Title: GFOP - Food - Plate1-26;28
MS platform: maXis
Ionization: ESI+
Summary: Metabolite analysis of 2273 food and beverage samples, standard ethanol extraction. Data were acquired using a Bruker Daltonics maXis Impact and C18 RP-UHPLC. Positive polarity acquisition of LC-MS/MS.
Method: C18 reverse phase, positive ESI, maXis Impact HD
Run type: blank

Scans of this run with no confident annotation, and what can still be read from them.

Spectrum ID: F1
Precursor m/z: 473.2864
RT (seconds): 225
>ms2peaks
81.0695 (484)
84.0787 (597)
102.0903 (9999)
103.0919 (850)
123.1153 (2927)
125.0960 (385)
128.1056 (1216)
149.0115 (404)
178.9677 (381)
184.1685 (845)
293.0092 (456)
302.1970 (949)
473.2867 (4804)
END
Ion formula probably C23H41N2O8+. Estimated probability 0.64.
Annotated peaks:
  81.0695 C6H9+
  102.0903 C5H12NO+
  184.1685 C11H22NO+
  302.1970 C15H28NO5+ (C8H13NO3 lost)
  473.2867 precursor

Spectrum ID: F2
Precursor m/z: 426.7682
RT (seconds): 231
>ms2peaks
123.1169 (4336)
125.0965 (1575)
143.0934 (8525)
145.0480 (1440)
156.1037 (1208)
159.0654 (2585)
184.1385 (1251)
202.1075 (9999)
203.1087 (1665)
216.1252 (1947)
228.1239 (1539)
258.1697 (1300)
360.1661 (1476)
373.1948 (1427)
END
Small ions: 125.0965 C8H13O+, 123.1169 C9H15+. No confident formula. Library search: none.

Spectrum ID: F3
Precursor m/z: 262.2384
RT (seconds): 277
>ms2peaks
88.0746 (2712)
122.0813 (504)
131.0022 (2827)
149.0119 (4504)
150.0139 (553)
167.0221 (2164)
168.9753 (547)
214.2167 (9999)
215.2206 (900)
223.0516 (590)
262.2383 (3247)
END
Ion C14H32NO3+, likely [M+H]+ of C14H31NO3; structure open. A better scan would help confirm this. Estimated probability 0.76.
Possible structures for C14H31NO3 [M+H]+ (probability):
  N,N-bis(2-hydroxyethyl)decan-1-amine oxide, CCCCCCCCCC[N+]([O-])(CCO)CCO, p=31%
  none of these, p=69%
Annotated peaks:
  88.0746 C4H10NO+ (C10H22O2 lost)
  122.0813 C4H12NO3+ (C10H20 lost)
  214.2167 C13H28NO+ (CH4O2 lost)
  262.2383 precursor

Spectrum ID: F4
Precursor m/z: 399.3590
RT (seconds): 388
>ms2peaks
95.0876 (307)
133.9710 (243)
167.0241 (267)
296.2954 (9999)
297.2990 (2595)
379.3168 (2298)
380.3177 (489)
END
[M+H]+ of C23H46N2O3; probably pendecamaine, CCCCCCCCCCCCCCCC(=O)NCCC[N+](C)(C)CC(=O)[O-] or a near isomer. Likely class: Carboxylic acids and derivatives. Estimated probability 0.80.
Possible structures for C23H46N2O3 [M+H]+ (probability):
  pendecamaine, CCCCCCCCCCCCCCCC(=O)NCCC[N+](C)(C)CC(=O)[O-], p=80%
  none of these, p=20%
Annotated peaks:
  296.2954 C19H38NO+ (C4H9NO2 lost)

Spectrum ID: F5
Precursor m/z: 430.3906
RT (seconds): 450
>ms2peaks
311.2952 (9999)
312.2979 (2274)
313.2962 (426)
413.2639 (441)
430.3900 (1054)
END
Tentatively bis(2-hydroxyethyl)-methyl-(2-octadecanoyloxyethyl)azanium, CCCCCCCCCCCCCCCCCC(=O)OCC[N+](C)(CCO)CCO or a related isomer (C25H52NO4, [M]+). Estimated probability 0.62.
Possible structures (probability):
  bis(2-hydroxyethyl)-methyl-(2-octadecanoyloxyethyl)azanium, CCCCCCCCCCCCCCCCCC(=O)OCC[N+](C)(CCO)CCO as [M]+, p=62%
  2-(2-prop-2-enoxyethoxy)ethyl octadecanoate, C=CCOCCOCCOC(=O)CCCCCCCCCCCCCCCCC as [M+NH4]+, p=4%
  2-[2-[2-(methylamino)ethoxy]ethoxy]ethyl octadecanoate, CCCCCCCCCCCCCCCCCC(=O)OCCOCCOCCNC as [M+H]+, p=3%
  none of these, p=31%
Annotated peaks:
  311.2952 C20H39O2+ (C5H13NO2 lost)
  430.3900 precursor

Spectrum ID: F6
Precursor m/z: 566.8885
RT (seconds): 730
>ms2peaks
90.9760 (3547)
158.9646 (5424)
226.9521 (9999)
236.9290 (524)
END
Likely inorganic or metal-containing ion. Estimated probability 0.80.
